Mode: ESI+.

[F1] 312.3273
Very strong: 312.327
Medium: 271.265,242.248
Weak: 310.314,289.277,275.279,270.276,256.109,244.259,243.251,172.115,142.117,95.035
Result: Tentative composition C20H42NO+. Elutes at 627 s.

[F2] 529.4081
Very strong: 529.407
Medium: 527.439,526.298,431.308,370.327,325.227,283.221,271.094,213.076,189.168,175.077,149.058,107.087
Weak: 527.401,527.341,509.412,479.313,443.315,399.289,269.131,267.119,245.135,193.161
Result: The ion is C28H58NaO7+. This ion alone may not settle the call. Elutes at 636 s.

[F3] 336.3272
Very strong: 336.328 [C22H42NO+ precursor],319.299 [C22H39O+]
Strong: 320.304,301.292 [C22H37+]
Medium: 321.309,319.355,302.295,254.250 [C16H32NO+],249.226,240.244,238.215 [C15H28NO+],236.249,235.208 [C16H27O+],227.215,226.216 [C14H28NO+],199.150,198.187 [C12H24NO+],197.115,184.173,179.175,175.158,153.127 [C10H17O+],142.120,135.116 [C10H15+],133.101 [C10H13+],128.103,121.099,109.099
Result: Tentative composition C22H42NO+. Estimated probability 0.59. Elutes at 646 s.

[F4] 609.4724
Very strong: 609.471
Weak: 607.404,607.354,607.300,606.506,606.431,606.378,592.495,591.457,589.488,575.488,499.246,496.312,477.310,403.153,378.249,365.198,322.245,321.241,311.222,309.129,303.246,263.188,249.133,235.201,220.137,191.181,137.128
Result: Tentative composition C36H65O7+. Elutes at 670 s.

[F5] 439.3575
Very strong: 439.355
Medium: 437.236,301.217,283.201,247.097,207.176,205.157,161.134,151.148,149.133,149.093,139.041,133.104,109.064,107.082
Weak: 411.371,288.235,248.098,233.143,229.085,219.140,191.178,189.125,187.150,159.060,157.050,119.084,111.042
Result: Tentative composition C30H47O2+. This scan alone may not settle the call. Elutes at 670 s.

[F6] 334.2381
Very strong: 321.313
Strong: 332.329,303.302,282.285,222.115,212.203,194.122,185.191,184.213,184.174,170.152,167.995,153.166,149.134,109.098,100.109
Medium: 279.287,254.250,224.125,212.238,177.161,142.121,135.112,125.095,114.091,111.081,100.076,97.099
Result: Tentative composition C20H32NO3+. Some main peaks are unassigned, so the spectrum may be mixed. Elutes at 693 s.

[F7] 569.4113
Very strong: 566.309
Strong: 399.272 [C22H39O6+],383.204 [C20H31O7+],309.131 [C16H21O6+],269.140 [C14H21O5+],253.071 [C12H13O6+],213.073 [C10H13O5+],207.065 [C11H11O4+],181.049 [C9H9O4+]
Medium: 567.470,567.314,565.307,538.275,449.220,439.268 [C24H39O7+],315.187,310.136,285.134 [C14H21O6+],254.074,235.061 [C12H11O5+],211.058 [C10H11O5+],209.083 [C11H13O4+],185.083,179.070 [C10H11O3+],167.071 [C9H11O3+],163.076 [C10H11O2+],161.057,153.055 [C8H9O3+]
Result: Tentative composition C32H57O8+. This ion alone may not settle the call. Estimated probability 0.55. Elutes at 707 s.

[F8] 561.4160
Very strong: 177.055 [C10H9O3+]
Strong: 145.027 [C9H5O2+]
Medium: 559.433,178.057
Weak: 559.509,293.133,149.059,146.036
Result: Ion C34H57O6+, likely [M+H]+ of C34H56O6; structure open. Estimated probability 0.84. Elutes at 730 s.
Structure candidates for C34H56O6 [M+H]+, most likely first: COc1cc(C=CC(=O)OCCCCCCCCCCCCCCCCCCCCCCCC(=O)O)ccc1O (in silico) 17%; none of these 83%

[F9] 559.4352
Very strong: 559.433 [C33H60NaO5+ precursor],177.055 [C10H9O3+]
Medium: 557.482,557.428,434.293,362.224,330.211,271.240,221.075,191.178,179.061,178.058,153.050,145.029 [C9H5O2+],142.055,137.093 [C7H14NaO+],133.100
Weak: 557.361,301.217,123.086
Result: Tentative composition C33H60NaO5+. Elutes at 733 s.

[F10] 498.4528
Very strong: 481.423 [C30H57O4+],253.217 [C16H29O2+],235.206 [C16H27O+]
Strong: 496.271,482.434,217.194 [C16H25+],212.208,192.183
Medium: 496.468,495.461,480.470,272.278,272.199,254.228,245.098,226.224,225.221 [C15H29O+],218.223,211.209,207.212 [C15H27+],193.193,191.178 [C14H23+],179.179 [C13H23+],171.140 [C10H19O2+],163.145,137.096 [C9H13O+],133.098,123.119 [C9H15+]
Result: Tentative composition C30H60NO4+. Estimated probability 0.61. Elutes at 774 s.

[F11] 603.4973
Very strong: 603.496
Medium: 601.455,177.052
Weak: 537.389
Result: Tentative composition C38H67O5+. Elutes at 849 s.

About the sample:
Sample origin: Cyanobacteria
MS platform: maXis
Preparation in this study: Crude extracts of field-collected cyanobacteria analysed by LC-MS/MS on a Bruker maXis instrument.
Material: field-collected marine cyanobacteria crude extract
Method: maXis LC-MS/MS
Study: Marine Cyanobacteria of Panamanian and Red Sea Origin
Tags: cyanobacteria
